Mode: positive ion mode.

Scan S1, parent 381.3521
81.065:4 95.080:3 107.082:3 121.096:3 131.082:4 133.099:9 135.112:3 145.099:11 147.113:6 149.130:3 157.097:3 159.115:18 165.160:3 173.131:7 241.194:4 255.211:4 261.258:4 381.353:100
Ion formula probably C28H45+. This scan alone may not settle the call. RT = 5.8 min

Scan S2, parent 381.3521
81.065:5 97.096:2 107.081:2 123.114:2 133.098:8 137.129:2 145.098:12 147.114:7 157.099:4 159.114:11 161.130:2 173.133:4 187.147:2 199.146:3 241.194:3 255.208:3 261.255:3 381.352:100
Ion formula probably C28H45+. This scan alone may not settle the call. RT = 5.8 min

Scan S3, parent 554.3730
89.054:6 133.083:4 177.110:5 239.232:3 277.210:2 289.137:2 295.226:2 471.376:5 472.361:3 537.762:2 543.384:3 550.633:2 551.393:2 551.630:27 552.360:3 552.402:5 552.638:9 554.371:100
Ion formula probably C30H52NO8+. This spectrum alone may not be enough to confirm it. RT = 5.9 min

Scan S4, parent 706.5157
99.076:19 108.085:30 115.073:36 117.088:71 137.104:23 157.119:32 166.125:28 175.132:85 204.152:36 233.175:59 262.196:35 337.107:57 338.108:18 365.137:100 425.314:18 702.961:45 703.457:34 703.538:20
Ion formula probably C41H73NO6P+. This ion alone may not settle the call. RT = 5.9 min

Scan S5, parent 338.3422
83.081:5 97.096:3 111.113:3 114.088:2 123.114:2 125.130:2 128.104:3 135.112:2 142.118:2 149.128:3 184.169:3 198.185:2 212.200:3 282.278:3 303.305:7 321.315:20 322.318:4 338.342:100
Likely formula C22H43NO ([M+H]+, ion C22H44NO+). This scan alone may not settle the call. Estimated probability 0.93. RT = 5.9 min

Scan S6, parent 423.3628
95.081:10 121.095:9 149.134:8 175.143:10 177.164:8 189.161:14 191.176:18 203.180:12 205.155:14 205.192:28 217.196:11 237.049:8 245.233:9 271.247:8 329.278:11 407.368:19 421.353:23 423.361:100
Ion formula probably C30H47O+. RT = 5.9 min

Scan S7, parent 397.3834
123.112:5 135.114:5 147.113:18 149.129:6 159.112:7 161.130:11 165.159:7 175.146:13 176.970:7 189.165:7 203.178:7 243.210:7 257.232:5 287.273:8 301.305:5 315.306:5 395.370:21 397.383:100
Ion formula probably C29H49+. RT = 6.0 min

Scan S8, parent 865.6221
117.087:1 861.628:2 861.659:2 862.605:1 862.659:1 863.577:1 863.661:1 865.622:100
Ion formula probably C44H90NaO14+. This ion alone may not settle the call. RT = 6.0 min

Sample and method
Organism: Homo sapiens
Instrument: maXis
Material: skin
Clinical group: healthy
Project: DrugMetabolism
